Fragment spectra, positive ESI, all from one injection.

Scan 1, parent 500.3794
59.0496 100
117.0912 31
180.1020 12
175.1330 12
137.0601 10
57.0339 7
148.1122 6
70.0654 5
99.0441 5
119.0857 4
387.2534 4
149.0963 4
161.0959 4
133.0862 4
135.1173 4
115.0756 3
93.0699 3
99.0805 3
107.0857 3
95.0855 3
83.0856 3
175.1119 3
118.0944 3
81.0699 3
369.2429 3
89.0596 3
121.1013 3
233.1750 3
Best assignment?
[M+NH4]+ of C24H50O9; best candidate, uncertain: PPG (8), CC(O)COC(C)COC(C)COC(C)COC(C)COC(C)COC(C)COC(C)CO. Class: Organooxygen compounds. RT 237 s.
Possible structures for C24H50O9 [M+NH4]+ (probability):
  0.67 PPG (8), CC(O)COC(C)COC(C)COC(C)COC(C)COC(C)COC(C)COC(C)CO
  0.06 CC(O)COC(C)COC(C)COC(C)COCC(C)OCC(C)OCC(C)OCC(C)O
  0.27 something else
Annotated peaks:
  57.0339 C3H5O+
  59.0496 C3H7O+
  99.0441 C5H7O2+
  117.0912 C6H13O2+
  137.0601 C8H9O2+
  175.1330 C9H19O3+
  180.1020 C10H14NO2+

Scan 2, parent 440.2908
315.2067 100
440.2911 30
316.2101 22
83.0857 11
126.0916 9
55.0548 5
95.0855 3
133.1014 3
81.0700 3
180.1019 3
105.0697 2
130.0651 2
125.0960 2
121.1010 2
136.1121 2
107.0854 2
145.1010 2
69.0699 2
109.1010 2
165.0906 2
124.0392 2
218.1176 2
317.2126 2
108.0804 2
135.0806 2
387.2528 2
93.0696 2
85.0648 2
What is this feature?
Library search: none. Tentative formulas, best first: C26H38N3O3+ (score 0.47, explains 87%). Fragments with one fitting formula: 126.0916 C7H12NO+, 83.0857 C6H11+, 55.0548 C4H7+. RT 233 s.

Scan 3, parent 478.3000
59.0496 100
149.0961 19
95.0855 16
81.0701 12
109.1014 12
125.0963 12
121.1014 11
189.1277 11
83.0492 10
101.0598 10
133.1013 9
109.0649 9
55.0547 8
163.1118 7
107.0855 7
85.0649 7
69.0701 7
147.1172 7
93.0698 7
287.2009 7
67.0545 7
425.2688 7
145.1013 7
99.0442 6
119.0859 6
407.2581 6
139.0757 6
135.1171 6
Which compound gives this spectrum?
Tentative composition C23H44NO9+. This ion alone may not settle the call. RT 240 s.
Annotated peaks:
  55.0547 C4H7+
  59.0496 C3H7O+
  67.0545 C5H7+
  69.0701 C5H9+
  81.0701 C6H9+
  83.0492 C5H7O+
  85.0649 C5H9O+
  93.0698 C7H9+
  95.0855 C7H11+
  99.0442 C5H7O2+
  101.0598 C5H9O2+
  107.0855 C8H11+
  109.0649 C7H9O+
  109.1014 C8H13+
  119.0859 C9H11+
  121.1014 C9H13+
  125.0963 C8H13O+
  133.1013 C10H13+
  135.1171 C10H15+
  139.0757 C8H11O2+
  145.1013 C11H13+
  147.1172 C11H15+
  149.0961 C10H13O+
  163.1118 C11H15O+
  189.1277 C13H17O+

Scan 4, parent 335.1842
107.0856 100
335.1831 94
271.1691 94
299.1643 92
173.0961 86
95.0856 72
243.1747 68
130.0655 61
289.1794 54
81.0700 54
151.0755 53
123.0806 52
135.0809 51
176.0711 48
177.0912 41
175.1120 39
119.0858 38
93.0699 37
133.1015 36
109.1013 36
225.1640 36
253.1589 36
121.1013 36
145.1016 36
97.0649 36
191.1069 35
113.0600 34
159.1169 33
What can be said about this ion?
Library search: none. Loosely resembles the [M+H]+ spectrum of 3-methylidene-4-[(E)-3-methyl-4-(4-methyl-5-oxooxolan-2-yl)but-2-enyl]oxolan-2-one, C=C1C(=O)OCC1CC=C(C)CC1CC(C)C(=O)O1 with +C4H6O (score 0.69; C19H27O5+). Formula: undetermined. Losses from the precursor: 2 H2O to 299.1643, CH2O2 to 289.1794, CH2O2 + H2O to 271.1691. Fragments with one fitting formula: 159.1169 C12H15+, 151.0755 C9H11O2+, 145.1016 C11H13+, 135.0809 C9H11O+, 133.1015 C10H13+, 130.0655 C9H8N+, 123.0806 C8H11O+, 121.1013 C9H13+, 119.0858 C9H11+, 113.0600 C6H9O2+, 109.1013 C8H13+, 107.0856 C8H11+, 97.0649 C6H9O+, 95.0856 C7H11+, 93.0699 C7H9+, 81.0700 C6H9+. RT 242 s.

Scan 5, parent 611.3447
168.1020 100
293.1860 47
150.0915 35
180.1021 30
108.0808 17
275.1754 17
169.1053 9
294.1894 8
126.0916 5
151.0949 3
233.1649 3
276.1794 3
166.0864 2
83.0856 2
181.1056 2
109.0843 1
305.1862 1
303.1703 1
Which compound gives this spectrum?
Tentative composition C33H47N4O7+. RT 233 s.
Annotated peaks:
  108.0808 C7H10N+
  126.0916 C7H12NO+
  150.0915 C9H12NO+
  168.1020 C9H14NO2+
  180.1021 C10H14NO2+
  275.1754 C16H23N2O2+
  293.1860 C16H25N2O3+

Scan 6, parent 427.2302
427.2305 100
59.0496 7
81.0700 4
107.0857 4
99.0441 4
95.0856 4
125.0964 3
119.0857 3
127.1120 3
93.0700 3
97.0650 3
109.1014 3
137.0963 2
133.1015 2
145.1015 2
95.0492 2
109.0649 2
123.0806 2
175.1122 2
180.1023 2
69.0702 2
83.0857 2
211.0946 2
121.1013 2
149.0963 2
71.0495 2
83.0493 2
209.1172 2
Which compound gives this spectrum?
C20H36NaO8+; most likely C20H36O8 as [M+Na]+. No structure assigned. A better scan would help confirm this. RT 233 s.
Annotated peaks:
  59.0496 C3H7O+
  69.0702 C5H9+
  71.0495 C4H7O+
  81.0700 C6H9+
  83.0493 C5H7O+
  83.0857 C6H11+
  93.0700 C7H9+
  95.0492 C6H7O+
  95.0856 C7H11+
  97.0650 C6H9O+
  99.0441 C5H7O2+
  107.0857 C8H11+
  109.0649 C7H9O+
  109.1014 C8H13+
  119.0857 C9H11+
  121.1013 C9H13+
  123.0806 C8H11O+
  125.0964 C8H13O+
  127.1120 C8H15O+
  133.1015 C10H13+
  137.0963 C9H13O+
  145.1015 C11H13+
  149.0963 C10H13O+
  175.1122 C12H15O+
  209.1172 C12H17O3+
  211.0946 C9H16NaO4+
  427.2305 C20H36NaO8+ (precursor)

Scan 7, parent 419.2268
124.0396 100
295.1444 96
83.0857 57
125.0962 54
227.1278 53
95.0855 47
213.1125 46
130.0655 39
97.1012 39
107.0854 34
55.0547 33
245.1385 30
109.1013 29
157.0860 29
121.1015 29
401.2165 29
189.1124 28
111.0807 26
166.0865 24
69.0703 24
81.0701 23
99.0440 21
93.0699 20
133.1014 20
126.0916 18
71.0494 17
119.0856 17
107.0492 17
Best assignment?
Composition C20H35O9+; not identified further. A better scan would help confirm this. RT 232 s.
Annotated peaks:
  55.0547 C4H7+
  69.0703 C5H9+
  71.0494 C4H7O+
  81.0701 C6H9+
  83.0857 C6H11+
  93.0699 C7H9+
  95.0855 C7H11+
  97.1012 C7H13+
  99.0440 C5H7O2+
  107.0492 C7H7O+
  107.0854 C8H11+
  109.1013 C8H13+
  111.0807 C7H11O+
  119.0856 C9H11+
  121.1015 C9H13+
  125.0962 C8H13O+
  133.1014 C10H13+
  157.0860 C8H13O3+
  189.1124 C9H17O4+
  213.1125 C11H17O4+
  227.1278 C12H19O4+
  245.1385 C12H21O5+
  401.2165 C20H33O8+ loss of H2O

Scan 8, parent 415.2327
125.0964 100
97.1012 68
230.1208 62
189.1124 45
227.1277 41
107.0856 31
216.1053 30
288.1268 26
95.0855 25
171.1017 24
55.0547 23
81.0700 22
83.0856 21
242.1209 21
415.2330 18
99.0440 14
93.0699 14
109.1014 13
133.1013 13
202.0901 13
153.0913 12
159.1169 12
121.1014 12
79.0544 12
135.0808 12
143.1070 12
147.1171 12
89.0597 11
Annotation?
Composition C21H35O8+; not identified further. A better scan would help confirm this. RT 240 s.
Annotated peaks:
  55.0547 C4H7+
  79.0544 C6H7+
  81.0700 C6H9+
  83.0856 C6H11+
  89.0597 C4H9O2+
  93.0699 C7H9+
  95.0855 C7H11+
  97.1012 C7H13+
  99.0440 C5H7O2+
  107.0856 C8H11+
  109.1014 C8H13+
  121.1014 C9H13+
  125.0964 C8H13O+
  133.1013 C10H13+
  135.0808 C9H11O+
  143.1070 C8H15O2+
  147.1171 C11H15+
  153.0913 C9H13O2+
  159.1169 C12H15+
  171.1017 C9H15O3+
  189.1124 C9H17O4+
  227.1277 C12H19O4+
  415.2330 C21H35O8+ (precursor)

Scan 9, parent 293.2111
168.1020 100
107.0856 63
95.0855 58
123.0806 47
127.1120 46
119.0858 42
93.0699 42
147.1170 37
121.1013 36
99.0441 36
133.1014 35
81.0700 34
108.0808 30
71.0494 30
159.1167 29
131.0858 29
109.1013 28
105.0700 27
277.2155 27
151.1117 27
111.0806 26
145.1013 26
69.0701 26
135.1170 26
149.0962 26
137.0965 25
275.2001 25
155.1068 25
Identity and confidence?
Composition C18H29O3+; not identified further. RT 241 s.
Annotated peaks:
  69.0701 C5H9+
  71.0494 C4H7O+
  81.0700 C6H9+
  93.0699 C7H9+
  95.0855 C7H11+
  99.0441 C5H7O2+
  105.0700 C8H9+
  107.0856 C8H11+
  109.1013 C8H13+
  111.0806 C7H11O+
  119.0858 C9H11+
  121.1013 C9H13+
  123.0806 C8H11O+
  127.1120 C8H15O+
  131.0858 C10H11+
  133.1014 C10H13+
  135.1170 C10H15+
  137.0965 C9H13O+
  145.1013 C11H13+
  147.1170 C11H15+
  149.0962 C10H13O+
  151.1117 C10H15O+
  155.1068 C9H15O2+
  159.1167 C12H15+
  275.2001 C18H27O2+ loss of H2O

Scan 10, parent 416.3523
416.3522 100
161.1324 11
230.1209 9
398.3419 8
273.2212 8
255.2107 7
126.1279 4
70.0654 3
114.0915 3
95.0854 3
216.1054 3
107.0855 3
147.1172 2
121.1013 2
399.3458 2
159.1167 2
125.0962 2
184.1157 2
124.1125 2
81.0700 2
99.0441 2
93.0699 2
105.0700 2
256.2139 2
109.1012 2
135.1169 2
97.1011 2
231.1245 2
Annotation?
[M+H]+ of C27H45NO2; best candidate, uncertain: Tomatidine, CC1CCC2(NC1)OC1CC3C4CCC5CC(O)CCC5(C)C4CCC3(C)C1C2C. Class: Steroids and steroid derivatives. RT 245 s.
Possible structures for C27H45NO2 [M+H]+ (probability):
  0.67 Tomatidine, CC1CCC2(NC1)OC1CC3C4CCC5CC(O)CCC5(C)C4CCC3(C)C1C2C
  0.04 CC1=C(CCC(C)CN)OC2CC3C4CCC5CC(O)CCC5(C)C4CCC3(C)C12
  0.03 COC1CCC2C(CCC3C2CCC2(C)C3CC3OC4(CCC(C)CN4)C(C)C32)C1
  0.26 something else
Annotated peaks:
  70.0654 C4H8N+
  81.0700 C6H9+
  93.0699 C7H9+
  95.0854 C7H11+
  97.1011 C7H13+
  99.0441 C5H7O2+
  105.0700 C8H9+
  107.0855 C8H11+
  109.1012 C8H13+
  114.0915 C6H12NO+
  121.1013 C9H13+
  124.1125 C8H14N+
  125.0962 C8H13O+
  126.1279 C8H16N+
  135.1169 C10H15+
  147.1172 C11H15+
  159.1167 C12H15+
  161.1324 C12H17+
  255.2107 C19H27+
  273.2212 C19H29O+
  398.3419 C27H44NO+ loss of H2O
  416.3522 C27H46NO2+ (precursor)

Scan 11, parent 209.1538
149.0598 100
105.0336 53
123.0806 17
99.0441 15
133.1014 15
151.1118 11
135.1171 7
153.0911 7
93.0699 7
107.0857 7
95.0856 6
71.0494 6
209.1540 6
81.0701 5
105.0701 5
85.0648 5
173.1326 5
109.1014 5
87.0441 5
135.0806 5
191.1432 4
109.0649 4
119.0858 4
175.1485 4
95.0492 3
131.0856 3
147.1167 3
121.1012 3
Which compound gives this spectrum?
C13H21O2+; most likely C13H20O2 as [M+H]+. No structure assigned. RT 237 s.
Possible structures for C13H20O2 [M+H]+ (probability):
  0.13 CC(=O)C=CC12OC1(C)CCCC2(C)C
  0.06 CC1=CC(=O)CC(C)(C)C1C=CC(C)O
  0.81 something else
Annotated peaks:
  71.0494 C4H7O+
  81.0701 C6H9+
  85.0648 C5H9O+
  87.0441 C4H7O2+
  93.0699 C7H9+
  95.0856 C7H11+
  99.0441 C5H7O2+
  105.0336 C7H5O+
  105.0701 C8H9+
  107.0857 C8H11+
  109.1014 C8H13+
  123.0806 C8H11O+ loss of C5H10O
  133.1014 C10H13+ loss of C3H8O2
  135.0806 C9H11O+ loss of C4H10O
  135.1171 C10H15+ loss of C3H6O2
  151.1118 C10H15O+ loss of C3H6O
  153.0911 C9H13O2+ loss of C4H8
  173.1326 C13H17+ loss of 2 H2O
  191.1432 C13H19O+ loss of H2O
  209.1540 C13H21O2+ (precursor)

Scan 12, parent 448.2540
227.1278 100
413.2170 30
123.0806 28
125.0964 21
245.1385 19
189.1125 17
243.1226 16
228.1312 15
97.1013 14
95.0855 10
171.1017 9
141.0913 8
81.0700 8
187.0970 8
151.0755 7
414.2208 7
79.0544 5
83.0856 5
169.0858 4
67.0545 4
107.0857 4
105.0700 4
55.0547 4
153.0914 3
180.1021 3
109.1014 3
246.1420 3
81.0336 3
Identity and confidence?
Tentative composition C21H38NO9+. RT 231 s.
Annotated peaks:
  79.0544 C6H7+
  81.0700 C6H9+
  83.0856 C6H11+
  95.0855 C7H11+
  97.1013 C7H13+
  123.0806 C8H11O+
  125.0964 C8H13O+
  141.0913 C8H13O2+
  151.0755 C9H11O2+
  169.0858 C9H13O3+
  171.1017 C9H15O3+
  187.0970 C9H15O4+
  189.1125 C9H17O4+
  227.1278 C12H19O4+
  243.1226 C12H19O5+
  245.1385 C12H21O5+
  413.2170 C21H33O8+ loss of H2O + NH3

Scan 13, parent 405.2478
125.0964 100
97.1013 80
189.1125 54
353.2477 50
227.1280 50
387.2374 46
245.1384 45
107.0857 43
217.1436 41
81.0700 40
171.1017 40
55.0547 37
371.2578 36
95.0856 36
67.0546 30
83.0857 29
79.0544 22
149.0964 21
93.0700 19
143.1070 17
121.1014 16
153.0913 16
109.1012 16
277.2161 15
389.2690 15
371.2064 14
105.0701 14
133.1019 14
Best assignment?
Tentative composition C20H37O8+. RT 234 s.
Annotated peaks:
  55.0547 C4H7+
  67.0546 C5H7+
  79.0544 C6H7+
  81.0700 C6H9+
  83.0857 C6H11+
  93.0700 C7H9+
  95.0856 C7H11+
  97.1013 C7H13+
  105.0701 C8H9+
  107.0857 C8H11+
  109.1012 C8H13+
  121.1014 C9H13+
  125.0964 C8H13O+
  133.1019 C10H13+
  143.1070 C8H15O2+
  149.0964 C10H13O+
  153.0913 C9H13O2+
  171.1017 C9H15O3+
  189.1125 C9H17O4+
  217.1436 C11H21O4+
  227.1280 C12H19O4+
  245.1384 C12H21O5+
  277.2161 C18H29O2+
  371.2064 C19H31O7+ loss of CH6O
  387.2374 C20H35O7+ loss of H2O

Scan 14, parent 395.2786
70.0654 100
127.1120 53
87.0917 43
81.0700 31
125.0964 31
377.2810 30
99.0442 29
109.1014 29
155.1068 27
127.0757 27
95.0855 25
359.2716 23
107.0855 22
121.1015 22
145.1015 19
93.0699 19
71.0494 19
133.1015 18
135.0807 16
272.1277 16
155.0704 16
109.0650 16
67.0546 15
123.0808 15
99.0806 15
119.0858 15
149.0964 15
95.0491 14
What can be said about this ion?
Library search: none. Formula: undetermined. Fragments with one fitting formula: 155.1068 C9H15O2+, 155.0704 C8H11O3+, 149.0964 C10H13O+, 145.1015 C11H13+, 135.0807 C9H11O+, 133.1015 C10H13+, 127.1120 C8H15O+, 127.0757 C7H11O2+, 125.0964 C8H13O+, 123.0808 C8H11O+, 121.1015 C9H13+, 119.0858 C9H11+, 109.1014 C8H13+, 109.0650 C7H9O+, 107.0855 C8H11+, 99.0806 C6H11O+, 99.0442 C5H7O2+, 95.0855 C7H11+, 95.0491 C6H7O+, 93.0699 C7H9+, 87.0917 C4H11N2+, 81.0700 C6H9+, 71.0494 C4H7O+, 70.0654 C4H8N+, 67.0546 C5H7+. RT 231 s.

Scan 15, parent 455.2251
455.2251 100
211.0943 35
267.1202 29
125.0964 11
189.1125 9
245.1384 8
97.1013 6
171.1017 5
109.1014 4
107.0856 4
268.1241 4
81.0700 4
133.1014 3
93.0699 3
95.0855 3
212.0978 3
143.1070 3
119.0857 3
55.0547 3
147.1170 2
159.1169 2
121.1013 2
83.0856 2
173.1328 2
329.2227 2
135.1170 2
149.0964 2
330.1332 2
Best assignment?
Tentative composition C21H36NaO9+. RT 240 s.
Annotated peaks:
  55.0547 C4H7+
  81.0700 C6H9+
  83.0856 C6H11+
  93.0699 C7H9+
  95.0855 C7H11+
  97.1013 C7H13+
  107.0856 C8H11+
  109.1014 C8H13+
  119.0857 C9H11+
  121.1013 C9H13+
  125.0964 C8H13O+
  133.1014 C10H13+
  135.1170 C10H15+
  143.1070 C8H15O2+
  147.1170 C11H15+
  149.0964 C10H13O+
  159.1169 C12H15+
  171.1017 C9H15O3+
  173.1328 C13H17+
  189.1125 C9H17O4+
  211.0943 C9H16NaO4+
  245.1384 C12H21O5+
  267.1202 C12H20NaO5+
  455.2251 C21H36NaO9+ (precursor)

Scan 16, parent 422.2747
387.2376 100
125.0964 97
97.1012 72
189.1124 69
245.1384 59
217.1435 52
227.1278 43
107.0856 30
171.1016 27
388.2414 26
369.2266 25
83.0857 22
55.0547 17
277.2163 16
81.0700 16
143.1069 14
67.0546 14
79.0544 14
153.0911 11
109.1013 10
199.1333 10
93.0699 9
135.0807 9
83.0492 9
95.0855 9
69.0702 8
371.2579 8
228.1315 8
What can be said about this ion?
Tentative composition C20H40NO8+. RT 233 s.
Annotated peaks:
  55.0547 C4H7+
  67.0546 C5H7+
  69.0702 C5H9+
  79.0544 C6H7+
  81.0700 C6H9+
  83.0492 C5H7O+
  83.0857 C6H11+
  93.0699 C7H9+
  95.0855 C7H11+
  97.1012 C7H13+
  107.0856 C8H11+
  109.1013 C8H13+
  125.0964 C8H13O+
  135.0807 C9H11O+
  143.1069 C8H15O2+
  153.0911 C9H13O2+
  171.1016 C9H15O3+
  189.1124 C9H17O4+
  199.1333 C11H19O3+
  217.1435 C11H21O4+
  227.1278 C12H19O4+
  245.1384 C12H21O5+
  277.2163 C18H29O2+
  369.2266 C20H33O6+ loss of 2 H2O + NH3
  387.2376 C20H35O7+ loss of H2O + NH3

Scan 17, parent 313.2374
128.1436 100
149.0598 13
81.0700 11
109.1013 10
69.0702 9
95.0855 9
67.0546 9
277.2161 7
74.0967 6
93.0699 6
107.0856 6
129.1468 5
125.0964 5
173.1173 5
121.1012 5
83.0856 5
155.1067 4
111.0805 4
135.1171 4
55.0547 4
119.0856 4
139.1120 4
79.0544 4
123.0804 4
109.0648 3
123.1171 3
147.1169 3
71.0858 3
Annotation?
C18H33O4+; most likely C18H32O4 as [M+H]+. No structure assigned. Some main peaks are unassigned, so the spectrum may be mixed. RT 234 s.

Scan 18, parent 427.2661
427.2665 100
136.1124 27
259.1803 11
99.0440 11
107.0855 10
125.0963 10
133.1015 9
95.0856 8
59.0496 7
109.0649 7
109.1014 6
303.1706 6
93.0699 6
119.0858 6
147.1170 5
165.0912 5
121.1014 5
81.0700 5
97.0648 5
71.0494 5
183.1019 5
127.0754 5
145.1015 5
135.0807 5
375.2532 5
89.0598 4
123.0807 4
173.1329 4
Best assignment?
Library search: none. Formula: undetermined. Fragments with one fitting formula: 173.1329 C13H17+, 165.0912 C10H13O2+, 147.1170 C11H15+, 145.1015 C11H13+, 136.1124 C9H14N+, 135.0807 C9H11O+, 133.1015 C10H13+, 127.0754 C7H11O2+, 125.0963 C8H13O+, 123.0807 C8H11O+, 121.1014 C9H13+, 119.0858 C9H11+, 109.1014 C8H13+, 109.0649 C7H9O+, 107.0855 C8H11+, 99.0440 C5H7O2+, 97.0648 C6H9O+, 95.0856 C7H11+, 93.0699 C7H9+, 89.0598 C4H9O2+, 81.0700 C6H9+, 71.0494 C4H7O+, 59.0496 C3H7O+. RT 237 s.

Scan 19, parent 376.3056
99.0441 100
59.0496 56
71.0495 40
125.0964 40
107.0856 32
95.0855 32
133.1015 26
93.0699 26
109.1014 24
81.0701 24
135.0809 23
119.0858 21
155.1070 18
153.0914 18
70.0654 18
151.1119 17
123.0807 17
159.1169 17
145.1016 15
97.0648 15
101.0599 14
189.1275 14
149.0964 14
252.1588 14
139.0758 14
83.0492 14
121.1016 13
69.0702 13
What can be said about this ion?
C20H42NO5+; most likely C20H38O5 as [M+NH4]+. No structure assigned. RT 232 s.
Annotated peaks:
  59.0496 C3H7O+
  69.0702 C5H9+
  71.0495 C4H7O+
  81.0701 C6H9+
  83.0492 C5H7O+
  93.0699 C7H9+
  95.0855 C7H11+
  97.0648 C6H9O+
  99.0441 C5H7O2+
  101.0599 C5H9O2+
  107.0856 C8H11+
  109.1014 C8H13+
  119.0858 C9H11+
  121.1016 C9H13+
  123.0807 C8H11O+
  125.0964 C8H13O+
  133.1015 C10H13+
  135.0809 C9H11O+
  139.0758 C8H11O2+
  145.1016 C11H13+
  149.0964 C10H13O+
  151.1119 C10H15O+
  153.0914 C9H13O2+
  155.1070 C9H15O2+
  159.1169 C12H15+
  189.1275 C13H17O+

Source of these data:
Sample origin: Homo sapiens
Instrument: Q Exactive
Study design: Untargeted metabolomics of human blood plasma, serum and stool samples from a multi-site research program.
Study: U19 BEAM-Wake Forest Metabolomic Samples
